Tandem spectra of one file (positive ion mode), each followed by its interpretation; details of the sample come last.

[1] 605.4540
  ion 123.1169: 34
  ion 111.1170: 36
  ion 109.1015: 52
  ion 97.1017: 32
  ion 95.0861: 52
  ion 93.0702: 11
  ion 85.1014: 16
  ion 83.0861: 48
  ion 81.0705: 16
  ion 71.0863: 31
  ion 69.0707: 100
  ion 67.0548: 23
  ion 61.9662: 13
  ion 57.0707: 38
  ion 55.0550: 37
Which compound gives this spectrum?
By mass alone: 123.1169 C9H15+, 111.1170 C8H15+, 109.1015 C8H13+, 97.1017 C7H13+, 95.0861 C7H11+, 93.0702 C7H9+, 85.1014 C6H13+, 83.0861 C6H11+, 81.0705 C6H9+, 67.0548 C5H7+. Retention time: 1213 s.

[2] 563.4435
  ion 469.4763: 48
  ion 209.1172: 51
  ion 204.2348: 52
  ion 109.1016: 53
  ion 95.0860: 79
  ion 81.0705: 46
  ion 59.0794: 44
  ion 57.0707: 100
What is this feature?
C36H60NaO3+; most likely C36H60O3 as [M+Na]+. No structure assigned. Likely class: Steroids and steroid derivatives. A better scan would help confirm this. (p = 0.74). Retention time: 1212 s.
Possible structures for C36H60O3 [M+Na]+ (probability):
- 0.12 CC(=O)CCCCCCC(=O)OC1CCC2(C)C(=CCC3C2CCC2(C)C(C(C)CCCC(C)C)CCC32)C1
- 0.11 CC(C)CCCC(C)C1CCC2C3CC=C4CC(OC(=O)CCCCCCCC=O)CCC4(C)C3CCC12C
- 0.77 not listed
Assigned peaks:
- m/z 209.1172 C12H17O3+
- m/z 109.1016 C8H13+
- m/z 95.0860 C7H11+
- m/z 81.0705 C6H9+
- m/z 57.0707 C4H9+

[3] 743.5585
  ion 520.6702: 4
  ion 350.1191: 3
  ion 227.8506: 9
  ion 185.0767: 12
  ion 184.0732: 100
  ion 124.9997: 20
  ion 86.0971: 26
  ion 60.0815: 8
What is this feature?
By mass alone: 86.0971 C5H12N+, 60.0815 C3H10N+. Retention time: 1179 s.

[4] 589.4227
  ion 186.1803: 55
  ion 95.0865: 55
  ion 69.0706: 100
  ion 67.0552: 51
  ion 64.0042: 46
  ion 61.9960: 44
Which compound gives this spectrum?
C32H62O7P+; most likely C32H63O8P as [M+H-H2O]+. No structure assigned. A better scan would help confirm this. (p = 0.77). Retention time: 1180 s.
Assigned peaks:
- m/z 95.0865 C7H11+
- m/z 69.0706 C5H9+
- m/z 67.0552 C5H7+

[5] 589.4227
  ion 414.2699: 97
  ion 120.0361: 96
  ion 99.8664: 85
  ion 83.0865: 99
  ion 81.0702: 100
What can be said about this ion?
Best ion formula, uncertain: C32H62O7P+. A better scan would help confirm this. Retention time: 1210 s.

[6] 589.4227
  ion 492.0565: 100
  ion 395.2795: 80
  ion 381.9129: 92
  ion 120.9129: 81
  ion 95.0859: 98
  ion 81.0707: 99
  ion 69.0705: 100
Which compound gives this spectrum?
Best ion formula, uncertain: C32H62O7P+. A better scan would help confirm this. Retention time: 1213 s.

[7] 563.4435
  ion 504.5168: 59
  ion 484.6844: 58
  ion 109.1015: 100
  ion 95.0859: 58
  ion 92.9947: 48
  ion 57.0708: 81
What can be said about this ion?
C36H60NaO3+; most likely C36H60O3 as [M+Na]+. No structure assigned. Likely class: Steroids and steroid derivatives. A better scan would help confirm this. (p = 0.74). Retention time: 1215 s.
Possible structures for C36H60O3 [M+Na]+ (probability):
- 0.12 CC(=O)CCCCCCC(=O)OC1CCC2(C)C(=CCC3C2CCC2(C)C(C(C)CCCC(C)C)CCC32)C1
- 0.11 CC(C)CCCC(C)C1CCC2C3CC=C4CC(OC(=O)CCCCCCCC=O)CCC4(C)C3CCC12C
- 0.77 not listed
Assigned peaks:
- m/z 109.1015 C8H13+
- m/z 95.0859 C7H11+
- m/z 92.9947 C3H2NaO2+
- m/z 57.0708 C4H9+

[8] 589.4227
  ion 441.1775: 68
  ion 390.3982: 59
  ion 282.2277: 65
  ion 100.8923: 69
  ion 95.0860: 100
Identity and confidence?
Best ion formula, uncertain: C32H62O7P+. A better scan would help confirm this. Retention time: 1207 s.

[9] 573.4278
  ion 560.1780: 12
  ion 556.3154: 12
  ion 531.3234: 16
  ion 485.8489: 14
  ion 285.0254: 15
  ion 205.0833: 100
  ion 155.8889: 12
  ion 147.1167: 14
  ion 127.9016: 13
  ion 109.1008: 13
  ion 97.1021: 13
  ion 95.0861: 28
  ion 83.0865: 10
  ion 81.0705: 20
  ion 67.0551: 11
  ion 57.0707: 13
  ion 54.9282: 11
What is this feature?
Best ion formula, uncertain: C37H58NaO3+. A better scan would help confirm this. Retention time: 1195 s.

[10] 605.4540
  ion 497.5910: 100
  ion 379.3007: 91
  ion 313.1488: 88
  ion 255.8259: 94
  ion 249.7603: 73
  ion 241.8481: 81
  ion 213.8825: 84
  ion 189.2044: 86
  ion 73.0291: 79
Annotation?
Best ion formula, uncertain: C33H66O7P+. A better scan would help confirm this. Much of the strong signal is not assigned to this ion. Retention time: 1180 s.

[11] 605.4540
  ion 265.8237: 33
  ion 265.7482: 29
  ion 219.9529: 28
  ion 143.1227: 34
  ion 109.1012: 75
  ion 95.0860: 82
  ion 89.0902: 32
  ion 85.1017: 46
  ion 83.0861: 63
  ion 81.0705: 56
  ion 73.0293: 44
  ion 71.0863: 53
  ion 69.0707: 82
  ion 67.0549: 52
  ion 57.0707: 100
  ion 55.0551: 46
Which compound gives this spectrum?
A weak lead: PA O-30:1, C33H65O7P, [M+H]+. A better scan would help confirm this. (p = 0.66). Retention time: 1193 s.
Assigned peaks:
- m/z 109.1012 C8H13+
- m/z 95.0860 C7H11+
- m/z 85.1017 C6H13+
- m/z 83.0861 C6H11+
- m/z 81.0705 C6H9+
- m/z 73.0293 C3H5O2+
- m/z 71.0863 C5H11+
- m/z 69.0707 C5H9+
- m/z 67.0549 C5H7+
- m/z 57.0707 C4H9+
- m/z 55.0551 C4H7+

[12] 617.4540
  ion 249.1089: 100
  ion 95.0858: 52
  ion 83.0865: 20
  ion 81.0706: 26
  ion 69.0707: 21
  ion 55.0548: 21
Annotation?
Best ion formula, uncertain: C34H66O7P+. A better scan would help confirm this. (p = 0.72). Retention time: 1202 s.
Assigned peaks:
- m/z 95.0858 C7H11+
- m/z 83.0865 C6H11+
- m/z 81.0706 C6H9+
- m/z 69.0707 C5H9+
- m/z 55.0548 C4H7+

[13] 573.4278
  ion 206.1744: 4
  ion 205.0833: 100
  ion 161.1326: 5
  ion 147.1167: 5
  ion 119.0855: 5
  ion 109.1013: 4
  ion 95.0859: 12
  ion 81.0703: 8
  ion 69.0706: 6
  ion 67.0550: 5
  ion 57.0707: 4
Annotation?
Best ion formula, uncertain: C37H58NaO3+. Retention time: 1198 s.

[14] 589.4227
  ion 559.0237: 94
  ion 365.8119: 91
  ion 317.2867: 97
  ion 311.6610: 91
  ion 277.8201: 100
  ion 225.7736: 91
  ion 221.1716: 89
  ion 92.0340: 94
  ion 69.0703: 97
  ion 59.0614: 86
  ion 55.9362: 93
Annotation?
Best ion formula, uncertain: C32H62O7P+. A better scan would help confirm this. Much of the strong signal is not assigned to this ion. Retention time: 1185 s.

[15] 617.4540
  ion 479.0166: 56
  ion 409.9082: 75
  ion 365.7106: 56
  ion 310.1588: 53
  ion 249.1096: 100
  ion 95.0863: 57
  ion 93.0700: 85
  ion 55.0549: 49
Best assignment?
Best ion formula, uncertain: C34H66O7P+. A better scan would help confirm this. Much of the strong signal is not assigned to this ion. Retention time: 1207 s.

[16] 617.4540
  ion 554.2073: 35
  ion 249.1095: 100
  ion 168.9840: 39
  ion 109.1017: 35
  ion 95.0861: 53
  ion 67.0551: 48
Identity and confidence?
Best ion formula, uncertain: C34H66O7P+. A better scan would help confirm this. Retention time: 1205 s.

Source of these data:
Organism or sample type: Homo sapiens
Mass spectrometer: Q Exactive Plus
Extract: MTBE/methanol
Material: blood plasma
Dataset: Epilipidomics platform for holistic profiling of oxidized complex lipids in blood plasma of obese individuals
